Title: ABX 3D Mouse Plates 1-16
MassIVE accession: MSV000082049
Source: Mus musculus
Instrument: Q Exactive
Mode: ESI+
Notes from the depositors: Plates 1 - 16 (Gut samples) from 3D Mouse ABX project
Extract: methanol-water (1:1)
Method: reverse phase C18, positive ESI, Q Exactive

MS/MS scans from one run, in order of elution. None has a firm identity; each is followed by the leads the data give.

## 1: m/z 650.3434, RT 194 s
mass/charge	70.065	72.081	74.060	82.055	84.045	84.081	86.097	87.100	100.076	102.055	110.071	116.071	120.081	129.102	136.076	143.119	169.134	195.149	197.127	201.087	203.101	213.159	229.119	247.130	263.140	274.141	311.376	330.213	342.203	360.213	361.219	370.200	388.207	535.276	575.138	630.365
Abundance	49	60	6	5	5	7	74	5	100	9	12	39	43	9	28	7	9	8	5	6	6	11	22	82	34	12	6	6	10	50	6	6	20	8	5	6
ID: C31H48N5O10+; most likely C31H47N5O10 as [M+H]+. No structure assigned.
Assigned peaks: 70.065 = C4H8N+; 72.081 = C4H10N+; 74.060 = C3H8NO+; 84.045 = C4H6NO+; 84.081 = C5H10N+; 86.097 = C5H12N+; 100.076 = C5H10NO+; 102.055 = C4H8NO2+; 110.071 = C5H8N3+; 116.071 = C5H10NO2+; 120.081 = C8H10N+; 129.102 = C6H13N2O+; 136.076 = C8H10NO+; 143.119 = C7H15N2O+; 169.134 = C9H17N2O+; 195.149 = C11H19N2O+; 201.087 = C8H13N2O4+; 213.159 = C11H21N2O2+; 229.119 = C10H17N2O4+; 247.130 = C10H19N2O5+; 263.140 = C14H19N2O3+; 274.141 = C11H20N3O5+; 330.213 = C14H28N5O4+; 342.203 = C16H28N3O5+; 360.213 = C16H30N3O6+; 388.207 = C17H30N3O7+; 535.276 = C26H39N4O8+

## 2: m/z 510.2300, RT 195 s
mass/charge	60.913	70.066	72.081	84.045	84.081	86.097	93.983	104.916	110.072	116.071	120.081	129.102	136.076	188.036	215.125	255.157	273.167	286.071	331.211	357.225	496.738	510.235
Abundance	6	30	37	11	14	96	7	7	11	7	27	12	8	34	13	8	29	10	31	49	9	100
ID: By mass alone: 136.076 C8H10NO+, 120.081 C8H10N+, 116.071 C5H10NO2+, 110.072 C5H8N3+, 86.097 C5H12N+, 84.081 C5H10N+, 84.045 C4H6NO+, 72.081 C4H10N+, 70.066 C4H8N+. Commonly read as 120.081 (phenylalanine immonium), 86.097 (leucine or isoleucine immonium), 70.066 (proline immonium), though other structures fit. Formula: undetermined. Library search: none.

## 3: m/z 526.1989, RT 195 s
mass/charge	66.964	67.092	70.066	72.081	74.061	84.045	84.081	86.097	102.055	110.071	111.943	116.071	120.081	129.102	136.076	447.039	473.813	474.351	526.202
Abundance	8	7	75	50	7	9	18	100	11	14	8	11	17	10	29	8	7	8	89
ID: By mass alone: 136.076 C8H10NO+, 120.081 C8H10N+, 116.071 C5H10NO2+, 110.071 C5H8N3+, 102.055 C4H8NO2+, 86.097 C5H12N+, 84.081 C5H10N+, 84.045 C4H6NO+, 74.061 C3H8NO+, 72.081 C4H10N+, 70.066 C4H8N+. Commonly read as 136.076 (tyrosine immonium), 120.081 (phenylalanine immonium), 86.097 (leucine or isoleucine immonium), though other structures fit. Tentative formulas, best first: C18H32N5O13+, score 0.24. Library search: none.

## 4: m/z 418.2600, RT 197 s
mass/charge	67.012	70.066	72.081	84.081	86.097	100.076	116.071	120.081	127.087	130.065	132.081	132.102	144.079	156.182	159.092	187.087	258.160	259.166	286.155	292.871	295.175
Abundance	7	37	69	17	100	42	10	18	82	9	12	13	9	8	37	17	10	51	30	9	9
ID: By mass alone: 159.092 C10H11N2+, 132.102 C6H14NO2+, 132.081 C9H10N+, 130.065 C9H8N+, 127.087 C6H11N2O+, 120.081 C8H10N+, 116.071 C5H10NO2+, 100.076 C5H10NO+, 86.097 C5H12N+, 84.081 C5H10N+, 72.081 C4H10N+, 70.066 C4H8N+. Commonly read as 159.092 (tryptophan immonium), 120.081 (phenylalanine immonium), 86.097 (leucine or isoleucine immonium), though other structures fit. Formula: undetermined. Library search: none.

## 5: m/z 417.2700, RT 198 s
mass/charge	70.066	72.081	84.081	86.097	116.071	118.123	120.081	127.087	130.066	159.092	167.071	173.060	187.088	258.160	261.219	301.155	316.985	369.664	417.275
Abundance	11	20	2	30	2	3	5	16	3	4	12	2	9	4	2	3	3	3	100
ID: By mass alone: 167.071 C9H11O3+, 159.092 C10H11N2+, 130.066 C9H8N+, 127.087 C6H11N2O+, 120.081 C8H10N+, 118.123 C6H16NO+, 116.071 C5H10NO2+, 86.097 C5H12N+, 84.081 C5H10N+, 72.081 C4H10N+, 70.066 C4H8N+. Commonly read as 120.081 (phenylalanine immonium), 86.097 (leucine or isoleucine immonium), 70.066 (proline immonium), though other structures fit. Formula: undetermined. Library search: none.

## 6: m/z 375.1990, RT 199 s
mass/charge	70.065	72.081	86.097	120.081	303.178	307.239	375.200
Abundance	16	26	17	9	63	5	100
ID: By mass alone: 120.081 C8H10N+, 86.097 C5H12N+, 72.081 C4H10N+, 70.065 C4H8N+. Commonly read as 86.097 (leucine or isoleucine immonium), 70.065 (proline immonium), though other structures fit. Formula: undetermined. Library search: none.

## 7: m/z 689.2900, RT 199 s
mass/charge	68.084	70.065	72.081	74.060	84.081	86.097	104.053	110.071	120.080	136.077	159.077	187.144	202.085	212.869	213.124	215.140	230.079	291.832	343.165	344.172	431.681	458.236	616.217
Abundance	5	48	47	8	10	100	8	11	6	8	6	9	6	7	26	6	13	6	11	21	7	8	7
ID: By mass alone: 159.077 C6H11N2O3+, 120.080 C8H10N+, 110.071 C5H8N3+, 86.097 C5H12N+, 84.081 C5H10N+, 74.060 C3H8NO+, 72.081 C4H10N+, 70.065 C4H8N+. Commonly read as 86.097 (leucine or isoleucine immonium), 70.065 (proline immonium), though other structures fit. Formula: undetermined. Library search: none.

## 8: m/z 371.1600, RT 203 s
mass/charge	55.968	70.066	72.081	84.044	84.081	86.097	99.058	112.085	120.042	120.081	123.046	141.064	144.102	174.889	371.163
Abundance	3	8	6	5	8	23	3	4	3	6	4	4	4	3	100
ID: Tentative formulas, best first: C20H23N2O5+, score 0.81. If right, neutral C20H22N2O5, [M+H]+. If C20H23N2O5+: fragments: 144.102 C7H14NO2+, 120.081 C8H10N+, 86.097 C5H12N+, 84.081 C5H10N+, 84.044 C4H6NO+, 72.081 C4H10N+, 70.066 C4H8N+. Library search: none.

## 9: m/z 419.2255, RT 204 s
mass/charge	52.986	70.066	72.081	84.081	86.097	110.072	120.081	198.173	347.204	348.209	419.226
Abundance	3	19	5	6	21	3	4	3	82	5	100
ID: By mass alone: 86.097 C5H12N+, 84.081 C5H10N+, 72.081 C4H10N+, 70.066 C4H8N+. Commonly read as 86.097 (leucine or isoleucine immonium), 70.066 (proline immonium), though other structures fit. Formula: undetermined. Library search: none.

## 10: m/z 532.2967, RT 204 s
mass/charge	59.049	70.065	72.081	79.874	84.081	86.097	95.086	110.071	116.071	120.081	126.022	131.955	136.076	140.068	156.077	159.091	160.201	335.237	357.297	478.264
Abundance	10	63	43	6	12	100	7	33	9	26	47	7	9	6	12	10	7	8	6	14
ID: By mass alone: 159.091 C10H11N2+, 156.077 C6H10N3O2+, 136.076 C8H10NO+, 120.081 C8H10N+, 116.071 C5H10NO2+, 110.071 C5H8N3+, 95.086 C7H11+, 86.097 C5H12N+, 84.081 C5H10N+, 72.081 C4H10N+, 70.065 C4H8N+, 59.049 C3H7O+. Commonly read as 120.081 (phenylalanine immonium), 110.071 (histidine immonium), 86.097 (leucine or isoleucine immonium), though other structures fit. Formula: undetermined. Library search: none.

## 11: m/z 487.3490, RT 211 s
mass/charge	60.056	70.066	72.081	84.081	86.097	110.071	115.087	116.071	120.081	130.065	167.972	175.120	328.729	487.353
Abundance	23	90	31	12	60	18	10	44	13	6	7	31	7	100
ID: By mass alone: 130.065 C9H8N+, 120.081 C8H10N+, 116.071 C5H10NO2+, 115.087 C5H11N2O+, 110.071 C5H8N3+, 86.097 C5H12N+, 84.081 C5H10N+, 72.081 C4H10N+, 70.066 C4H8N+. Commonly read as 110.071 (histidine immonium), 86.097 (leucine or isoleucine immonium), 70.066 (proline immonium), though other structures fit. Tentative formulas, best first: C24H47N4O6+, score 0.33. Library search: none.

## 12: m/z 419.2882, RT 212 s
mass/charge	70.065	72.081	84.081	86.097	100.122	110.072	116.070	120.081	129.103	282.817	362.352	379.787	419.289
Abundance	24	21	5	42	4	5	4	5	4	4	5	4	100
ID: Best ion formula, uncertain: C24H39N2O4+. This scan alone may not settle the call.
Candidates for C24H38N2O4 [M+H]+, with the chance of each: CNCCCON=C1CCC2(C)C(C1)C(CO)C(=O)C1C3CCC(=O)C3(C)CCC12 10%; CC(C)(CN)ONC1=CC2C(CO)C(=O)C3C4CCC(=O)C4(C)CCC3C2(C)CC1 5%; something else 85%
Assigned peaks: 70.065 = C4H8N+; 72.081 = C4H10N+; 84.081 = C5H10N+; 86.097 = C5H12N+; 116.070 = C5H10NO2+; 120.081 = C8H10N+; 129.103 = C6H13N2O+; 419.289 = C24H39N2O4+ (precursor)

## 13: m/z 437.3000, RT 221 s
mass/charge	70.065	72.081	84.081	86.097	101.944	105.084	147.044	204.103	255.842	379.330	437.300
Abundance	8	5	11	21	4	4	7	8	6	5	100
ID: C22H42N2NaO5+; most likely C22H42N2O5 as [M+Na]+. No structure assigned. This ion alone may not settle the call.
Assigned peaks: 70.065 = C4H8N+; 72.081 = C4H10N+; 84.081 = C5H10N+; 86.097 = C5H12N+; 147.044 = C9H7O2+; 204.103 = C12H14NO2+; 437.300 = C22H42N2NaO5+ (precursor)

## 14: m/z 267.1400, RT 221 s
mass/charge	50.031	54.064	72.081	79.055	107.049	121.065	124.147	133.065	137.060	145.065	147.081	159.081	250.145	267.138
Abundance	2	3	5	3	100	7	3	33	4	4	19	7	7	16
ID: Best ion formula, uncertain: C18H19O2+.
Candidates for C18H22O4 [M+H-2H2O]+, with the chance of each: Enterodiol, OCC(Cc1cccc(O)c1)C(CO)Cc1cccc(O)c1 20%; something else 80%
Assigned peaks: 107.049 = C7H7O+; 121.065 = C8H9O+; 133.065 = C9H9O+; 147.081 = C10H11O+; 159.081 = C11H11O+; 267.138 = C18H19O2+ (precursor)

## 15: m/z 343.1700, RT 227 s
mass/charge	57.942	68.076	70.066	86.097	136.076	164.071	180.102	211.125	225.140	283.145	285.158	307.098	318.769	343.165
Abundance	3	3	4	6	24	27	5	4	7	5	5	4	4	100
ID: By mass alone: 136.076 C8H10NO+, 86.097 C5H12N+, 70.066 C4H8N+. Commonly read as 136.076 (tyrosine immonium), 86.097 (leucine or isoleucine immonium), 70.066 (proline immonium), though other structures fit. Formula: undetermined. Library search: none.

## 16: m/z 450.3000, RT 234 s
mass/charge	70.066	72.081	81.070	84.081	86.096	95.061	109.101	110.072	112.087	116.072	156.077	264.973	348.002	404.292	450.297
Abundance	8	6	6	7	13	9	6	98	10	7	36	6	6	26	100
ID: By mass alone: 156.077 C6H10N3O2+, 110.072 C5H8N3+, 109.101 C8H13+, 95.061 C5H7N2+, 86.096 C5H12N+, 84.081 C5H10N+, 81.070 C6H9+, 72.081 C4H10N+, 70.066 C4H8N+. Commonly read as 110.072 (histidine immonium), though other structures fit. Formula: undetermined. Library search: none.
